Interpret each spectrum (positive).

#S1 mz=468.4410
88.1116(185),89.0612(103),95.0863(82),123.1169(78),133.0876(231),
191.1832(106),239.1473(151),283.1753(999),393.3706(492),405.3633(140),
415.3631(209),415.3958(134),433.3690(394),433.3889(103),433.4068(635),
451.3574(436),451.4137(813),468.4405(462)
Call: Ion formula probably C29H58NO3+. Eluted at 211 s.

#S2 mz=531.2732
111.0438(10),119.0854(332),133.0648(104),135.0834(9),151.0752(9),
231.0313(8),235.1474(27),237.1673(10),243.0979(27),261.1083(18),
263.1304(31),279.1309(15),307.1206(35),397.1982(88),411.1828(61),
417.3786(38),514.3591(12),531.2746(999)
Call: Ion formula probably C33H39O6+. This ion alone may not settle the call. Eluted at 212 s.
Peak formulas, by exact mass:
531.2746 precursor
411.1828 C24H27O6+ (C9H12 lost)
397.1982 C31H25+ (C2H14O6 lost)
235.1474 C18H19+
133.0648 C9H9O+
119.0854 C9H11+

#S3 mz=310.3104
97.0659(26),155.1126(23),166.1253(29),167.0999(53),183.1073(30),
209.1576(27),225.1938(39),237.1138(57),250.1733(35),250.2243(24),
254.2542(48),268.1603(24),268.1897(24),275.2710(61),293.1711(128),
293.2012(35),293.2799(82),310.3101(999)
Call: Ion formula probably C20H40NO+. Eluted at 213 s.

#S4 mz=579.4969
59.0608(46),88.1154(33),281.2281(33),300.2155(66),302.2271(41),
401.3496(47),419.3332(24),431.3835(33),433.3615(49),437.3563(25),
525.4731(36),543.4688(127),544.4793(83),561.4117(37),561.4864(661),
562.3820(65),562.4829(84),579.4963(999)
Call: Ion formula probably C36H67O5+. Eluted at 214 s.
Peak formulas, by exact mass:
579.4963 precursor
561.4864 C36H65O4+ (H2O lost)
281.2281 C21H29+

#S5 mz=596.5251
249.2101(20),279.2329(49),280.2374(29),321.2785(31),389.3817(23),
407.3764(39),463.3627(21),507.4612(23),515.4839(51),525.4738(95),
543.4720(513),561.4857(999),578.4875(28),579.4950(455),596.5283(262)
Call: Ion formula probably C36H70NO5+. This ion alone may not settle the call. Eluted at 214 s.
Peak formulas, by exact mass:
596.5283 precursor
561.4857 C36H65O4+ (H2O + NH3 lost)
515.4839 C35H63O2+ (CH7NO3 lost)
279.2329 C18H31O2+

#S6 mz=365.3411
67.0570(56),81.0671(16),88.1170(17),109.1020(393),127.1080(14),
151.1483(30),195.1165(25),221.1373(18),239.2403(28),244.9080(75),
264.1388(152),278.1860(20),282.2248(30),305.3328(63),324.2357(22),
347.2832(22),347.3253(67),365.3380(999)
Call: Small ions: 151.1483 C11H19+, 109.1020 C8H13+. Formula: undetermined. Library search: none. Eluted at 216 s.

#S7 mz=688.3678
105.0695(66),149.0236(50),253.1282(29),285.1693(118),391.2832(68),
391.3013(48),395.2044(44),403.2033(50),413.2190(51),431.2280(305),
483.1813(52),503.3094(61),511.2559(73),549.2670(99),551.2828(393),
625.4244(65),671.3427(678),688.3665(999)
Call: Precursor loses NH3 to 671.3427. Tentative formulas, best first: C37H54NO11+ 0.51. If right, neutral C37H50O11, [M+NH4]+. Under C37H54NO11+: assigned ions: 671.3427 C37H51O11+, 551.2828 C29H43O10+, 549.2670 C29H41O10+, 511.2559 C26H39O10+, 431.2280 C21H35O9+, 413.2190 C21H33O8+, 395.2044 C21H31O7+, 391.3013 C28H39O+, 391.2832 C24H39O4+, 285.1693 C15H25O5+, 253.1282 C10H21O7+, 149.0236 C8H5O3+, 105.0695 C8H9+. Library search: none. Eluted at 218 s.

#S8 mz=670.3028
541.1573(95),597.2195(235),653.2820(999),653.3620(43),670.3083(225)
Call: Tentative formulas, best first: C32H48NO14+ 0.08. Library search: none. Eluted at 220 s.

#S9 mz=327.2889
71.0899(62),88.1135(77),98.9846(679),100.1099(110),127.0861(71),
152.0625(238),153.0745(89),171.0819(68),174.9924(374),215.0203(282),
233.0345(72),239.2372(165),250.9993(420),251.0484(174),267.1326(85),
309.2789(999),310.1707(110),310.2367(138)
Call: Precursor loses H2O to 309.2789. Formula: undetermined. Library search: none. Eluted at 221 s.

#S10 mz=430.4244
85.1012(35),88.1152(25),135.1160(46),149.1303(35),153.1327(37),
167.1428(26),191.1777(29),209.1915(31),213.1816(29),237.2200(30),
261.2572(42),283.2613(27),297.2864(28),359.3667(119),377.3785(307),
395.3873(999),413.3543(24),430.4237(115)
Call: Likely formula C26H52O3 ([M+NH4]+, ion C26H56NO3+). Class: Fatty Acyls. Eluted at 221 s.
Structure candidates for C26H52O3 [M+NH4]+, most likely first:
16-hydroxyhexacosanoic acid, CCCCCCCCCCC(O)CCCCCCCCCCCCCCC(=O)O (5%)
17-hydroxyhexacosanoic acid, CCCCCCCCCC(O)CCCCCCCCCCCCCCCC(=O)O (4%)
15-hydroxyhexacosanoic acid, CCCCCCCCCCCC(O)CCCCCCCCCCCCCC(=O)O (4%)
14-hydroxyhexacosanoic acid, CCCCCCCCCCCCC(O)CCCCCCCCCCCCC(=O)O (4%)
20-hydroxyhexacosanoic acid, CCCCCCC(O)CCCCCCCCCCCCCCCCCCC(=O)O (4%)
none of these (79%)
Peak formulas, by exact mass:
430.4237 precursor
395.3873 C26H51O2+ (H2O + NH3 lost)
377.3785 C26H49O+ (2 H2O + NH3 lost)
359.3667 C26H47+ (H9NO3 lost)
135.1160 C10H15+

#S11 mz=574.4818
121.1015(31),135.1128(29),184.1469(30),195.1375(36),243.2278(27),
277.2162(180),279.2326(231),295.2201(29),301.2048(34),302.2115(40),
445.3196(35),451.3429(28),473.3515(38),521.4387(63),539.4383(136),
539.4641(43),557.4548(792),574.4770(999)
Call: Precursor loses NH3 to 557.4548. Tentative formulas, best first: C36H64NO4+ 0.89. If right, neutral C36H60O4, [M+NH4]+. Under C36H64NO4+: fragments: 557.4548 C36H61O4+, 521.4387 C36H57O2+, 302.2115 C19H28NO2+, 279.2326 C18H31O2+, 277.2162 C18H29O2+, 195.1375 C12H19O2+. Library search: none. Eluted at 222 s.

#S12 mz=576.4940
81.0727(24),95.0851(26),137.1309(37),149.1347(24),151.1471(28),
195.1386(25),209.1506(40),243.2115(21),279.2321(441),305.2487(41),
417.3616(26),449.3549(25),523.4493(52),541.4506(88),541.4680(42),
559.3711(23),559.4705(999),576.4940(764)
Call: Precursor loses NH3 to 559.4705. Tentative formulas, best first: C31H66N3O6+ 0.19; C34H67NNaO4+ 0.09. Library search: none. Eluted at 222 s.

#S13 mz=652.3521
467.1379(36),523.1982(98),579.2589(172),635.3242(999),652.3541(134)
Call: Ion formula probably C34H56NO7P2+. Eluted at 222 s.
Peak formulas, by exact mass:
652.3541 precursor
635.3242 C34H53O7P2+ (NH3 lost)
523.1982 C26H37O7P2+ (C8H19N lost)

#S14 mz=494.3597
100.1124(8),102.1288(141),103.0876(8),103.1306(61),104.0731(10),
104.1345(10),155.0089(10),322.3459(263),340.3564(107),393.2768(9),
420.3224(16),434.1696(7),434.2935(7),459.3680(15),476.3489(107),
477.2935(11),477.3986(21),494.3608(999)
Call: Likely the lipid LPE O-20:1 (C25H52NO6P, [M+H]+). Eluted at 227 s.
Peak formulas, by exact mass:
494.3608 precursor
476.3489 C25H51NO5P+ (H2O lost)
420.3224 C22H47NO4P+ (C3H6O2 lost)
340.3564 C22H46NO+ (C3H7O5P lost)
322.3459 C22H44N+ (C3H9O6P lost)
102.1288 C6H16N+

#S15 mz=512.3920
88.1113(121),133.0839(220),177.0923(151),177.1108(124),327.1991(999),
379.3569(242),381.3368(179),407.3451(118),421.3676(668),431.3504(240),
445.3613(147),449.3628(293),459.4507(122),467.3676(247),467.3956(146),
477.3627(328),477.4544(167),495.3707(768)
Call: Likely formula C29H50O6 ([M+NH4]+, ion C29H54NO6+). This scan alone may not settle the call. Eluted at 230 s.
Peak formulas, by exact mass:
495.3707 C29H51O6+ (NH3 lost)
449.3628 C28H49O4+ (CH5NO2 lost)
431.3504 C28H47O3+ (CH7NO3 lost)
421.3676 C27H49O3+ (C2H5NO3 lost)
381.3368 C24H45O3+ (C5H9NO3 lost)
379.3569 C25H47O2+ (C4H7NO4 lost)
177.0923 C11H13O2+

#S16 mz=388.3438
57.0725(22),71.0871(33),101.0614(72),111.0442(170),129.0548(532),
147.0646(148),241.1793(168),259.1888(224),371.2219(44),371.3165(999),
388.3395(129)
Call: [M+NH4]+ of C22H42O4, probably Di(2-ethylhexyl) adipate, CCCCC(CC)COC(=O)CCCCC(=O)OCC(CC)CCCC. Class: Fatty Acyls. Eluted at 231 s.
Structure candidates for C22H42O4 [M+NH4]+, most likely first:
Di(2-ethylhexyl) adipate, CCCCC(CC)COC(=O)CCCCC(=O)OCC(CC)CCCC (85%)
Dioctyl adipate, CCCCCCCCOC(=O)CCCCC(=O)OCCCCCCCC (7%)
none of these (8%)
Peak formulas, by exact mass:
388.3395 precursor
371.3165 C22H43O4+ (NH3 lost)
147.0646 C6H11O4+
129.0548 C6H9O3+
111.0442 C6H7O2+

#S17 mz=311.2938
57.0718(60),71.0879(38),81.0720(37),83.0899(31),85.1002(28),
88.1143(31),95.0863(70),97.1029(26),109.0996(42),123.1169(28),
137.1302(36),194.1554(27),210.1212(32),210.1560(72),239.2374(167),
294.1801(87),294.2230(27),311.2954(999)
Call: Small ions: 123.1169 C9H15+, 95.0863 C7H11+. Formula: undetermined. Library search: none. Eluted at 234 s.

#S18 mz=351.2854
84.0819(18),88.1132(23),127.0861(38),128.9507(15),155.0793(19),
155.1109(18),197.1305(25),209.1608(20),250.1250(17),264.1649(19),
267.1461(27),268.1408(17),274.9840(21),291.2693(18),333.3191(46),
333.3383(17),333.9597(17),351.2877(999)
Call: Small ions: 88.1132 C5H14N+, 84.0819 C5H10N+. Often a marker: 84.0819 (lysine or pipecolate immonium); isomers are possible. Formula: undetermined. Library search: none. Eluted at 234 s.

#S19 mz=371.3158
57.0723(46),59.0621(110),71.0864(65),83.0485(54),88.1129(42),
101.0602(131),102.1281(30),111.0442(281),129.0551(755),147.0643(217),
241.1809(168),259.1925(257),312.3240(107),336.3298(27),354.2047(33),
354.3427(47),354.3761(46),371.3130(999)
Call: Small ions: 129.0551 C6H9O3+, 101.0602 C5H9O2+, 88.1129 C5H14N+, 71.0864 C5H11+. Formula: undetermined. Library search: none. Eluted at 237 s.

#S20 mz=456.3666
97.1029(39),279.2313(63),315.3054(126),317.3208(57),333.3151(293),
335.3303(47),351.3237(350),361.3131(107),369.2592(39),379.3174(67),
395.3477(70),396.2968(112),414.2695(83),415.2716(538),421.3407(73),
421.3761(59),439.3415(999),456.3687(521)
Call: Likely formula C26H46O5 ([M+NH4]+, ion C26H50NO5+). This scan alone may not settle the call. Eluted at 239 s.
Structure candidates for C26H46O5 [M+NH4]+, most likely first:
CCCCCCCCCCCCCCCCCC=C1CC(CO)(COC(C)=O)OC1=O (37%)
none of these (63%)
Peak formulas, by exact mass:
456.3687 precursor
439.3415 C26H47O5+ (NH3 lost)
335.3303 C23H43O+ (C3H7NO4 lost)
333.3151 C23H41O+ (C3H9NO4 lost)
317.3208 C23H41+ (C3H9NO5 lost)
315.3054 C23H39+ (C3H11NO5 lost)
279.2313 C18H31O2+ (C8H19NO3 lost)

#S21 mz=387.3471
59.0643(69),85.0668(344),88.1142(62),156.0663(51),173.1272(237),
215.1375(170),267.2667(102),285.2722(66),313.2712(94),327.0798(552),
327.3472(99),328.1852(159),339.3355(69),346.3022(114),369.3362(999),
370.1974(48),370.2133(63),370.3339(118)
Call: Composition C23H47O4+; not identified further. This scan alone may not settle the call. Eluted at 242 s.

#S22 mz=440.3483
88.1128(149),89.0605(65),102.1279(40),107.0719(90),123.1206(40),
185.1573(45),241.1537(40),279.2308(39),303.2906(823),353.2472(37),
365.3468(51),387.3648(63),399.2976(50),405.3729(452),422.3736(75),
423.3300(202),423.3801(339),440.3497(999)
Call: Small ions: 89.0605 C4H9O2+, 88.1128 C5H14N+. Formula: undetermined. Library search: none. Eluted at 243 s.

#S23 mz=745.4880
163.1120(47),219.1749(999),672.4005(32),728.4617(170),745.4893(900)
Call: Tentatively CC(C)(C)c1cc(Cn2c(=O)n(Cc3cc(C(C)(C)C)c(O)c(C(C)(C)C)c3)c(=O)n(Cc3cc(C(C)(C)C)c(O)c(C(C)(C)C)c3)c2=O)ccc1O (C44H61N3O6, [M+NH4]+). Class: Benzene and substituted derivatives. Eluted at 250 s.
Structure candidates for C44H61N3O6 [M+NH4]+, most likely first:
CC(C)(C)c1cc(Cn2c(=O)n(Cc3cc(C(C)(C)C)c(O)c(C(C)(C)C)c3)c(=O)n(Cc3cc(C(C)(C)C)c(O)c(C(C)(C)C)c3)c2=O)ccc1O (67%)
none of these (33%)
Peak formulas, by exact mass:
745.4893 precursor
728.4617 C44H62N3O6+ (NH3 lost)
219.1749 C15H23O+
163.1120 C11H15O+

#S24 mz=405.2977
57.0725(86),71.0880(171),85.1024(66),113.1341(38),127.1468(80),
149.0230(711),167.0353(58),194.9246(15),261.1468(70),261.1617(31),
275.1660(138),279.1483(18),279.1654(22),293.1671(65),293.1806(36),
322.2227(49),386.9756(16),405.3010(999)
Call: Likely formula C25H40O4 ([M+H]+, ion C25H41O4+). Class: Benzene and substituted derivatives. This scan alone may not settle the call. Eluted at 257 s.
Structure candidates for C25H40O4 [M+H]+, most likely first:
CC(C)CCCCCCOC(=O)c1ccccc1C(=O)OCCCCCC(C)C (12%)
2-O-nonyl 1-O-octyl benzene-1,2-dicarboxylate, CCCCCCCCCOC(=O)c1ccccc1C(=O)OCCCCCCCC (5%)
2-O-nonan-2-yl 1-O-octyl benzene-1,2-dicarboxylate, CCCCCCCCOC(=O)c1ccccc1C(=O)OC(C)CCCCCCC (4%)
2-O-(6-methylheptyl) 1-O-nonyl benzene-1,2-dicarboxylate, CCCCCCCCCOC(=O)c1ccccc1C(=O)OCCCCCC(C)C (4%)
none of these (75%)
Peak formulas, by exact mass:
405.3010 precursor
275.1660 C17H23O3+ (C8H18O lost)
149.0230 C8H5O3+
85.1024 C6H13+

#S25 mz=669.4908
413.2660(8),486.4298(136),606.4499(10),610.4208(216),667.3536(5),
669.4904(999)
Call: Likely formula C35H71N2O6P ([M+Na]+, ion C35H71N2NaO6P+). Class: Sphingolipids. Eluted at 258 s.
Peak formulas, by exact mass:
669.4904 precursor
610.4208 C32H62NNaO6P+ (C3H9N lost)

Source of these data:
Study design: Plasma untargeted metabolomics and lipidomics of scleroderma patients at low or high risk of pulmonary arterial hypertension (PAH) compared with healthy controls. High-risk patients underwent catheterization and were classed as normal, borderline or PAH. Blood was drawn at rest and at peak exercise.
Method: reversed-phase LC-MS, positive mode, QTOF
Run type: pooled QC
Study: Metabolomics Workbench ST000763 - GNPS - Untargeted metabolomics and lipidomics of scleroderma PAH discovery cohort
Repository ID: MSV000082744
